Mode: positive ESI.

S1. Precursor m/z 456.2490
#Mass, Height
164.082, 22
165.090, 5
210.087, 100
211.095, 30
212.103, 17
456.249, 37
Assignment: Ion formula probably C25H34N3O5+. RT = 216 s.
Peak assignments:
- 164.082 C8H10N3O+
- 210.087 C9H12N3O3+
- 211.095 C9H13N3O3+•
- 212.103 C9H14N3O3+
- 456.249 precursor

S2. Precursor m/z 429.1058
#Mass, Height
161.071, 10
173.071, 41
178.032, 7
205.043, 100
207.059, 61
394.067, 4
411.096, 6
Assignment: Ion formula probably C20H21N4O3S2+. RT = 205 s.
Peak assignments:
- 161.071 C9H9N2O+
- 173.071 C10H9N2O+
- 178.032 C9H8NOS+
- 205.043 C10H9N2OS+
- 207.059 C10H11N2OS+
- 394.067 C20H16N3O2S2+ loss of H2O + NH3
- 411.096 C20H19N4O2S2+ loss of H2O

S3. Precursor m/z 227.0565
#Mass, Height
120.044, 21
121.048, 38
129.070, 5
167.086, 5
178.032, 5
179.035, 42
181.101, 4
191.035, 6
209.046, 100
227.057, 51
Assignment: Ion formula C10H12NO3S+; adduct and structure open. The selected precursor is its M+1 isotope peak. RT = 200 s

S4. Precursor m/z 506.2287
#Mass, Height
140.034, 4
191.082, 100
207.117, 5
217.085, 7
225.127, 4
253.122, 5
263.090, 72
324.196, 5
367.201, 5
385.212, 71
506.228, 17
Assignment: Formula candidates: C28H32N3O6+ (100% of fragment height). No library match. RT = 215 s

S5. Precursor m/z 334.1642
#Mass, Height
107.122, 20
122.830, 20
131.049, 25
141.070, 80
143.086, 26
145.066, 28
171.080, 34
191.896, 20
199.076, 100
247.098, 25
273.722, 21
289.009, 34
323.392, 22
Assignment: Ion formula probably C18H24NO5+. RT = 196 s.
Peak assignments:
- 131.049 C9H7O+
- 141.070 C11H9+
- 143.086 C11H11+
- 145.066 C10H9O+
- 171.080 C12H11O+
- 199.076 C13H11O2+
- 247.098 C17H13NO+•

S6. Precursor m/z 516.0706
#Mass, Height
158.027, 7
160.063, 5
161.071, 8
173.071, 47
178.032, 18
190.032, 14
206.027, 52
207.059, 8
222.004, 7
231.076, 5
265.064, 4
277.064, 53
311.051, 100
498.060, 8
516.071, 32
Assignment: No confident formula. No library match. RT = 215 s

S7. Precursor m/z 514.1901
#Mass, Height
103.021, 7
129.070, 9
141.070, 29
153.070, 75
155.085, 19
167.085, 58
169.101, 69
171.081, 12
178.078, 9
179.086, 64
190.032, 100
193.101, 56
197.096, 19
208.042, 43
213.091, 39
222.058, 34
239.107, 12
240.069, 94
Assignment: Low-mass fragments fit 169.101 C13H13+, 155.085 C12H11+, 141.070 C11H9+, 129.070 C10H9+. Formula candidates: C27H32NO7S+ (100% of fragment height). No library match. RT = 207 s

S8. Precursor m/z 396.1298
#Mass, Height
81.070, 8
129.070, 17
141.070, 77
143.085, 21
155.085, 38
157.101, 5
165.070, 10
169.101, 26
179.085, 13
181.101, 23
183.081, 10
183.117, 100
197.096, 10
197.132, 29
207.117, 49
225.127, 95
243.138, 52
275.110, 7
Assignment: Formula candidates: C18H22NO9+ (97% of fragment height). Top candidate: [M+NH4]+ of C18H18O9. Under C18H22NO9+: main product ions: 243.138 C16H19O2+, 225.127 C16H17O+, 207.117 C16H15+, 197.132 C15H17+, 197.096 C14H13O+, 183.117 C14H15+, 183.081 C13H11O+, 181.101 C14H13+, 179.085 C14H11+, 169.101 C13H13+, 165.070 C13H9+, 157.101 C12H13+, 155.085 C12H11+, 143.085 C11H11+, 141.070 C11H9+, 129.070 C10H9+, 81.070 C6H9+. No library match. RT = 218 s

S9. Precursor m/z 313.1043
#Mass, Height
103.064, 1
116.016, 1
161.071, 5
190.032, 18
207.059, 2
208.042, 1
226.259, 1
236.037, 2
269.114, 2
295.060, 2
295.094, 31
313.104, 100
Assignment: Ion formula probably C16H18NaO5+. This ion alone may not settle the call. RT = 185 s.
Peak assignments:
- 269.114 C15H18NaO3+ loss of CO2
- 295.094 C16H16NaO4+ loss of H2O
- 313.104 precursor

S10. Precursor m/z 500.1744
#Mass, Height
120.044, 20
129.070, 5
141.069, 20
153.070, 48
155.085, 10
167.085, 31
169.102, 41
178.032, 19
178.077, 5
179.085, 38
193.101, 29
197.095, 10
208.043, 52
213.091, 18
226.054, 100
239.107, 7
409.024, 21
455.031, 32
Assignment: Low-mass fragments fit 169.102 C13H13+, 155.085 C12H11+, 141.069 C11H9+, 129.070 C10H9+. Formula candidates: C26H30NO7S+ (88% of fragment height). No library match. RT = 192 s

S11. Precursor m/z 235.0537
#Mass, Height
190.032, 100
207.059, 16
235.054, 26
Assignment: C11H11N2O2S+; most likely C11H10N2O2S as [M+H]+. No structure assigned. RT = 204 s.
Peak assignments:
- 190.032 C10H8NOS+ loss of CH3NO
- 207.059 C10H11N2OS+ loss of CO
- 235.054 precursor

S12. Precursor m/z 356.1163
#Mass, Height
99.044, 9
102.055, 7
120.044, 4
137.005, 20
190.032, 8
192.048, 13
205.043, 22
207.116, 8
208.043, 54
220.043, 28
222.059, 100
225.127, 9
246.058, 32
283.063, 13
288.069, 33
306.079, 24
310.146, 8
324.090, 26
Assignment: Ion formula probably C16H22NO6S+. RT = 198 s.
Peak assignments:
- 99.044 C5H7O2+
- 102.055 C4H8NO2+
- 120.044 C7H6NO+
- 137.005 C7H5OS+
- 190.032 C10H8NOS+
- 192.048 C10H10NOS+
- 208.043 C10H10NO2S+
- 220.043 C11H10NO2S+
- 222.059 C11H12NO2S+
- 246.058 C13H12NO2S+
- 283.063 C13H15O5S+ loss of C3H7NO
- 288.069 C15H14NO3S+ loss of CH8O3
- 306.079 C15H16NO4S+ loss of CH6O2
- 324.090 C15H18NO5S+ loss of CH4O

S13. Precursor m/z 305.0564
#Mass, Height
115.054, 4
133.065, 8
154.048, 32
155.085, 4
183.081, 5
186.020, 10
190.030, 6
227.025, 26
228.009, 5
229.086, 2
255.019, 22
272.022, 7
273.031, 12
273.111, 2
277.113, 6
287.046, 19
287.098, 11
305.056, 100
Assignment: Ion formula probably C12H14N2NaO4S+. This ion alone may not settle the call. RT = 184 s.
Peak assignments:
- 115.054 C9H7+
- 133.065 C9H9O+
- 154.048 C5H9NNaO3+
- 155.085 C12H11+
- 190.030 C8H9NNaOS+
- 227.025 C10H8N2NaOS+ loss of C2H6O3
- 228.009 C10H7NNaO2S+ loss of C2H7NO2
- 273.031 C11H10N2NaO3S+ loss of CH4O
- 287.046 C12H12N2NaO3S+ loss of H2O
- 305.056 precursor

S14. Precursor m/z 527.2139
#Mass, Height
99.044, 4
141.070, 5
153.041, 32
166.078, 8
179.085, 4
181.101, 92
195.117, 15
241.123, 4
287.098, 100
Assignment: Formula candidates: C26H31N4O8+ (100% of fragment height). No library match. RT = 183 s

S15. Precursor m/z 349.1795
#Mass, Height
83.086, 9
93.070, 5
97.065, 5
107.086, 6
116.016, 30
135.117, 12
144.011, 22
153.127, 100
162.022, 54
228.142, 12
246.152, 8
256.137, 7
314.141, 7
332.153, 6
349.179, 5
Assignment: C15H29N2O5S+; most likely C15H28N2O5S as [M+H]+. No structure assigned. Likely class: Carboxylic acids and derivatives. RT = 202 s.
Peak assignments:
- 83.086 C6H11+
- 93.070 C7H9+
- 97.065 C6H9O+
- 107.086 C8H11+
- 116.016 C4H6NOS+
- 135.117 C10H15+
- 144.011 C5H6NO2S+
- 153.127 C10H17O+
- 162.022 C5H8NO3S+
- 228.142 C12H22NOS+
- 246.152 C12H24NO2S+
- 256.137 C13H22NO2S+ loss of C2H7NO3
- 314.141 C15H24NO4S+ loss of H2O + NH3
- 332.153 C15H26NO5S+ loss of NH3
- 349.179 precursor

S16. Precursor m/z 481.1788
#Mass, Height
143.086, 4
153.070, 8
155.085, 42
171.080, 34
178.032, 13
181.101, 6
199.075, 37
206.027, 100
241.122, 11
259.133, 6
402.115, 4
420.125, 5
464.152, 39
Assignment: Mass differences fit NH3 to 464.152. Formula candidates: C26H29N2O5S+ (100% of fragment height). Top candidate: [M+NH4]+ of C26H25NO5S. Under C26H29N2O5S+: main product ions: 464.152 C26H26NO5S+, 420.125 C24H22NO4S+, 402.115 C24H20NO3S+, 259.133 C16H19O3+, 206.027 C10H8NO2S+, 178.032 C9H8NOS+, 171.080 C12H11O+, 155.085 C12H11+, 143.086 C11H11+. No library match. RT = 217 s

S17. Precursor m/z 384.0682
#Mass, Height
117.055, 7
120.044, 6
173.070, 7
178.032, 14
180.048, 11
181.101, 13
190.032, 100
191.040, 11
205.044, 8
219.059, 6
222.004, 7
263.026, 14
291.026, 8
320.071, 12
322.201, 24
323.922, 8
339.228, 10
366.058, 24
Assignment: Mass differences fit H2O to 366.058. Formula candidates: C15H18N3O5S2+ (79% of fragment height). Top candidate: [M+H]+ of C15H17N3O5S2. Under C15H18N3O5S2+: fragments: 366.058 C15H16N3O4S2+, 320.071 C14H14N3O4S+, 291.026 C13H11N2O2S2+, 222.004 C10H8NOS2+, 219.059 C11H11N2OS+, 205.044 C10H9N2OS+, 190.032 C10H8NOS+, 180.048 C9H10NOS+, 178.032 C9H8NOS+, 173.070 C10H9N2O+, 120.044 C7H6NO+, 117.055 C5H9O3+. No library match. RT = 182 s

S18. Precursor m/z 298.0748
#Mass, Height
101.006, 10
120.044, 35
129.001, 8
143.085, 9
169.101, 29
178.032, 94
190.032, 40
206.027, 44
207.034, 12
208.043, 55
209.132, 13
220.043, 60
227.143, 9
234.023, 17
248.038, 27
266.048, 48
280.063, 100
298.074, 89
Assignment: C13H16NO5S+; most likely C13H15NO5S as [M+H]+. No structure assigned. RT = 199 s.
Peak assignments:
- 101.006 C4H5OS+
- 120.044 C7H6NO+
- 129.001 C5H5O2S+
- 143.085 C11H11+
- 178.032 C9H8NOS+
- 190.032 C10H8NOS+
- 206.027 C10H8NO2S+ loss of C3H8O3
- 207.034 C10H9NO2S+•
- 208.043 C10H10NO2S+ loss of C3H6O3
- 220.043 C11H10NO2S+ loss of C2H6O3
- 234.023 C11H8NO3S+ loss of C2H8O2
- 248.038 C12H10NO3S+ loss of CH6O2
- 266.048 C12H12NO4S+ loss of CH4O
- 280.063 C13H14NO4S+ loss of H2O
- 298.074 precursor
Candidates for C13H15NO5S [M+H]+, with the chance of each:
- 2-(beta-glucosyl)benzothiazole, OCC1OC(c2nc3ccccc3s2)C(O)C(O)C1O 0.19
- COc1cccc2sc(C3OC(CO)C(O)C3O)nc12 0.05
- CC(=O)c1ccc2c(c1)N(CC(O)CO)C(=O)CS2=O 0.03
- none of these 0.73

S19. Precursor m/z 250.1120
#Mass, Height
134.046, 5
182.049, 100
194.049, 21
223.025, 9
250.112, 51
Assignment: [M+H]+ of C11H15N5S; best candidate, uncertain: N-(3-methylbut-2-enyl)-2-methylsulfanyl-7H-purin-6-amine, CSc1nc(NCC=C(C)C)c2[nH]cnc2n1. RT = 216 s.
Peak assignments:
- 134.046 C5H4N5+
- 182.049 C6H8N5S+ loss of C5H8
- 194.049 C7H8N5S+ loss of C4H8
- 250.112 precursor
Candidates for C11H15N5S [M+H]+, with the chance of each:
- N-(3-methylbut-2-enyl)-2-methylsulfanyl-7H-purin-6-amine, CSc1nc(NCC=C(C)C)c2[nH]cnc2n1 0.60
- none of these 0.40

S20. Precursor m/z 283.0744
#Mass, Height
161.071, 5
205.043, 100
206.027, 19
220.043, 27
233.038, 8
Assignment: Ion formula probably C12H15N2O4S+. RT = 183 s.
Peak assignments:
- 161.071 C9H9N2O+
- 205.043 C10H9N2OS+ loss of C2H6O3
- 206.027 C10H8NO2S+ loss of C2H7NO2
- 220.043 C11H10NO2S+ loss of CH5NO2
- 233.038 C11H9N2O2S+ loss of CH6O2

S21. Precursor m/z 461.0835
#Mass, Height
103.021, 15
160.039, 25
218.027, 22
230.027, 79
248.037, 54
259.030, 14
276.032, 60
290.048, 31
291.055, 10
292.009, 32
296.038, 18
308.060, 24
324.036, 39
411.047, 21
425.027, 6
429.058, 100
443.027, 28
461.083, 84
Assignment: Mass differences fit CH4O to 429.058. Formula candidates: C21H21N2O6S2+ (92% of fragment height). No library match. RT = 187 s

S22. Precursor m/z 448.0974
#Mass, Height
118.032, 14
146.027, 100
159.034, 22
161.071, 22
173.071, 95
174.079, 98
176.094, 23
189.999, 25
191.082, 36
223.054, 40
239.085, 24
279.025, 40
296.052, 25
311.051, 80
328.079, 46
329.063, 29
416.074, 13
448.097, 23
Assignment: Ion formula probably C20H22N3O5S2+. This ion alone may not settle the call. RT = 197 s.
Peak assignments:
- 118.032 C4H8NOS+
- 146.027 C5H8NO2S+
- 161.071 C9H9N2O+
- 173.071 C10H9N2O+
- 174.079 C10H10N2O+•
- 176.094 C10H12N2O+•
- 189.999 C6H8NO2S2+
- 191.082 C10H11N2O2+
- 279.025 C12H11N2O2S2+
- 296.052 C12H14N3O2S2+
- 311.051 C13H15N2O3S2+
- 328.079 C13H18N3O3S2+
- 329.063 C13H17N2O4S2+
- 416.074 C19H18N3O4S2+ loss of CH4O
- 448.097 precursor

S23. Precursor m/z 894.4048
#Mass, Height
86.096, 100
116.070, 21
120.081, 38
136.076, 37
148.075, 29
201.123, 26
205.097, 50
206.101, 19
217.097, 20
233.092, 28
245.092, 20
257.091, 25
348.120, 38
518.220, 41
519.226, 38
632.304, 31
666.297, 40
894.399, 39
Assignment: C45H57N7NaO11+; most likely C45H57N7O11 as [M+Na]+. No structure assigned. This ion alone may not settle the call. RT = 211 s.
Peak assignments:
- 86.096 C5H12N+
- 116.070 C5H10NO2+
- 120.081 C8H10N+
- 136.076 C8H10NO+
- 148.075 C9H10NO+
- 201.123 C9H17N2O3+
- 205.097 C11H13N2O2+
- 217.097 C12H13N2O2+
- 233.092 C12H13N2O3+
- 245.092 C13H13N2O3+
- 257.091 C14H13N2O3+
- 894.399 precursor

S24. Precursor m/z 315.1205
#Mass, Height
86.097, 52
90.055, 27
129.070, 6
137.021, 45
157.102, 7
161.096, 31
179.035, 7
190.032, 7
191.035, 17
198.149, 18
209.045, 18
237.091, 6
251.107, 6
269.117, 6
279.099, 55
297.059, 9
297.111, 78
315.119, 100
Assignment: Mass differences fit H2O to 297.111, 2 H2O to 279.099. Low-mass fragments fit 157.102 C12H13+, 129.070 C10H9+, 90.055 C3H8NO2+, 86.097 C5H12N+. No confident formula. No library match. RT = 191 s

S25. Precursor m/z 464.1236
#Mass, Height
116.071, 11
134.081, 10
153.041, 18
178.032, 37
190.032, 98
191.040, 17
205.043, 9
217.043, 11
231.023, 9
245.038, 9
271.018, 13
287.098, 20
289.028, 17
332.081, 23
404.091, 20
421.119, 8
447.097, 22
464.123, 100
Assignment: Mass differences fit NH3 to 447.097, C5H8O4 to 332.081. Low-mass fragments fit 134.081 C5H12NO3+, 116.071 C5H10NO2+. No confident formula. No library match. RT = 188 s

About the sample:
Species: Pseudomonas
Acquired on: Q Exactive
Sample: fraction: 3
Data set: Fractions Pseudomonas
